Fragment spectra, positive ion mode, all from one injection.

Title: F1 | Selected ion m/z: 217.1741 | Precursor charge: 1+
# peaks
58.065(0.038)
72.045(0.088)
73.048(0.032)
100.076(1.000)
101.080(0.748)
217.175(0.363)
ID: [M+H]+ of C10H21N3O2; best candidate, uncertain: N-[3-(3-acetamidopropylamino)propyl]acetamide, CC(=O)NCCCNCCCNC(C)=O. What was isolated is the M+1 isotope of that ion. It comes off at 6.6 min. Collision energy 35.

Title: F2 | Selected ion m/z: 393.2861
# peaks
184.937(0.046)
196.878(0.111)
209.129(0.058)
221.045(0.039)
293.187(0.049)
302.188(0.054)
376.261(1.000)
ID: [M+NH4]+ of C21H33N3O3; a weak lead is CC(C)(C)C(=O)Nc1cc(NC(=O)C(C)(C)C)cc(NC(=O)C(C)(C)C)c1 or something close to it. Class: Benzene and substituted derivatives. It comes off at 6.6 min. Collision energy 35.
Chance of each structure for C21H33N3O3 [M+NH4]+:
  CC(C)(C)C(=O)Nc1cc(NC(=O)C(C)(C)C)cc(NC(=O)C(C)(C)C)c1 0.36
  not listed 0.64
Fragment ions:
  209.129 C11H17N2O2+ (C10H20N2O lost)
  293.187 C16H25N2O3+ (C5H12N2 lost)
  376.261 C21H34N3O3+ (NH3 lost)

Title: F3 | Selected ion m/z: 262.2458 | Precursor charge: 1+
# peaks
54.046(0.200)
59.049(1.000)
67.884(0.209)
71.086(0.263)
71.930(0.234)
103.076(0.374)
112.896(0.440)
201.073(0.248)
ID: [M+H]+ of C15H32O3; a weak lead is 1-[2-(2-methoxyethoxy)ethoxy]decane, CCCCCCCCCCOCCOCCOC or something close to it. Class: Organooxygen compounds. What was isolated is the M+1 isotope of that ion. It comes off at 6.6 min. Collision energy 35.

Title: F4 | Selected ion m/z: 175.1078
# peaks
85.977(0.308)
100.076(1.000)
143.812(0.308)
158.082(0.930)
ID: Ion C7H15N2O3+, likely [M+H]+ of C7H14N2O3; structure open. The spectrum may be mixed. It comes off at 6.6 min. Collision energy 35.
Chance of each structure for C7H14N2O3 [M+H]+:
  2-(5-aminopentanoylamino)acetic acid, NCCCCC(=O)NCC(=O)O (in silico) 0.07
  Theanine, CCNC(=O)CCC(N)C(=O)O 0.04
  methyl 5-(carbamoylamino)pentanoate, COC(=O)CCCCNC(N)=O 0.03
  not listed 0.86
Fragment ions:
  100.076 C5H10NO+ (C2H5NO2 lost)
  158.082 C7H12NO3+ (NH3 lost)

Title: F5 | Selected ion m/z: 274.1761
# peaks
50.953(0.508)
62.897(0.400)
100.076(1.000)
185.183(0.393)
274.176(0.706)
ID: Composition C12H24N3O4+; not identified further. This scan alone may not settle the call. It comes off at 6.6 min. Collision energy 35.

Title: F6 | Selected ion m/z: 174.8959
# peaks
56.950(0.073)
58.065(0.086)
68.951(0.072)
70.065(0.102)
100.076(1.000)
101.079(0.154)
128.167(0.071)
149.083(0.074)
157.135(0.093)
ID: No confident match or formula. It comes off at 6.6 min. Collision energy 35.

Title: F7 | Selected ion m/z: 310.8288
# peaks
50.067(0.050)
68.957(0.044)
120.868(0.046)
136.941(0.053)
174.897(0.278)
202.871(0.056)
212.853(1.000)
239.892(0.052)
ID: Likely inorganic or metal-containing ion. This scan alone may not settle the call. It comes off at 6.6 min. Collision energy 35.

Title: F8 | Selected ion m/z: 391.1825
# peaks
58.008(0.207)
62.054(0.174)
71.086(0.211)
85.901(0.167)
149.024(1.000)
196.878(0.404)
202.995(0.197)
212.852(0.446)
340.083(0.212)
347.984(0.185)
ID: Tentative composition C15H27N4O8+. This scan alone may not settle the call. Much of the strong signal is not assigned to this ion. The spectrum may be mixed. It comes off at 6.6 min. Collision energy 35.

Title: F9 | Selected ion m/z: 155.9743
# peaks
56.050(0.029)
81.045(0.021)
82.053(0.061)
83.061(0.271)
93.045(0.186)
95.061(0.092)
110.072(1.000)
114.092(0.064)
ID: No confident match or formula. The spectrum may be mixed. It comes off at 6.6 min. Collision energy 35.

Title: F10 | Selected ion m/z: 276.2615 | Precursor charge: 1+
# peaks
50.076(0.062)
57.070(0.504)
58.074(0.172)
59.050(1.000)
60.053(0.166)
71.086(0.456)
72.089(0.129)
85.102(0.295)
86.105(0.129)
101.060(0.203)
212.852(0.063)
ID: Ion C16H35O3+, likely [M+H]+ of C16H34O3; structure open. What was isolated is the M+1 isotope of that ion. It comes off at 6.6 min. Collision energy 35.

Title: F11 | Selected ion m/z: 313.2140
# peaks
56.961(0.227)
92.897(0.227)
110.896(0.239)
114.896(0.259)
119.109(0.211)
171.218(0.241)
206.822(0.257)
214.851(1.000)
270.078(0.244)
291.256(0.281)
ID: Composition C16H34KO3+; not identified further. Another ion of the same compound would help confirm this. Much of the strong signal is not assigned to this ion. It comes off at 6.6 min. Collision energy 35.

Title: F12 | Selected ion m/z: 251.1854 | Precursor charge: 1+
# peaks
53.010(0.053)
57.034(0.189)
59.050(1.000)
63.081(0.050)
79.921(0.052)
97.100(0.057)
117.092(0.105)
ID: [M+H]+ of C12H26O5; a weak lead is Tetrapropylene glycol, CC(O)COC(C)COC(C)COC(C)CO or something close to it. Class: Organooxygen compounds. It comes off at 6.6 min. Collision energy 35.
Chance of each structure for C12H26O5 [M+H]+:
  Tetrapropylene glycol, CC(O)COC(C)COC(C)COC(C)CO 0.38
  CC(O)COCC(C)OC(C)COCC(C)O 0.07
  1-[2-[2-(2-hydroxypropoxy)propoxy]propoxy]propan-2-ol, CC(O)COCC(C)OCC(C)OCC(C)O 0.06
  3-[3-[3-(3-hydroxypropoxy)propoxy]propoxy]propan-1-ol, OCCCOCCCOCCCOCCCO 0.04
  not listed 0.45
Fragment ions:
  57.034 C3H5O+ (C9H22O4 lost)
  59.050 C3H7O+ (C9H20O4 lost)
  117.092 C6H13O2+ (C6H14O3 lost)

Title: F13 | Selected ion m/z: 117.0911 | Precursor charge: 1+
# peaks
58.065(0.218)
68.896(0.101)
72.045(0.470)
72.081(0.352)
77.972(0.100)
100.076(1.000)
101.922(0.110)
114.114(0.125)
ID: Tentative composition C6H13O2+. May be an in-source fragment. Much of the strong signal is not assigned to this ion. It comes off at 6.6 min. Collision energy 35.

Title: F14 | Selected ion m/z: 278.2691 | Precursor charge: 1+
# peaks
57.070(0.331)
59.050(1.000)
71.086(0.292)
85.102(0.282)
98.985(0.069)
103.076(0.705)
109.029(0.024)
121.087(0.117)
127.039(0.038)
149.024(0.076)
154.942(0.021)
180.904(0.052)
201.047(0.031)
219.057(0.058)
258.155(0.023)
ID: [M+NH4]+ of C15H32O3; a weak lead is 1-[2-(2-methoxyethoxy)ethoxy]decane, CCCCCCCCCCOCCOCCOC or something close to it. Class: Organooxygen compounds. It comes off at 6.6 min. Collision energy 35.
Chance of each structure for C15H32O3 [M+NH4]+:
  1-[2-(2-methoxyethoxy)ethoxy]decane, CCCCCCCCCCOCCOCCOC 0.52
  2-(1-decoxypropan-2-yloxy)ethanol, CCCCCCCCCCOCC(C)OCCO 0.04
  not listed 0.44
Fragment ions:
  57.070 C4H9+
  59.050 C3H7O+
  71.086 C5H11+
  85.102 C6H13+ (C9H23NO3 lost)
  103.076 C5H11O2+ (C10H25NO lost)
  121.087 C5H13O3+ (C10H23N lost)

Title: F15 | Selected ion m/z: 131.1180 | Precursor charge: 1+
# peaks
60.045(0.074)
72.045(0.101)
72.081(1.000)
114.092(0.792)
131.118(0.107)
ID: Likely N-acetylputrescine, CC(=O)NCCCCN (C6H14N2O, [M+H]+). Class: Carboximidic acids and derivatives. It comes off at 6.6 min. Collision energy 35.
Chance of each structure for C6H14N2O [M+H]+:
  N-acetylputrescine, CC(=O)NCCCCN 0.83
  not listed 0.17
Fragment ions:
  60.045 C2H6NO+ (C4H9N lost)
  72.045 C3H6NO+ (C3H9N lost)
  72.081 C4H10N+ (*CCCCN)
  114.092 C6H12NO+ (NH3 lost)
  131.118 precursor

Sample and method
Sample origin: Vibrio cholerae
Acquired on: Thermo Fusion Orbitrap
Method: hilic pos
Material: bacterial cells
Strain: N16961 background
Run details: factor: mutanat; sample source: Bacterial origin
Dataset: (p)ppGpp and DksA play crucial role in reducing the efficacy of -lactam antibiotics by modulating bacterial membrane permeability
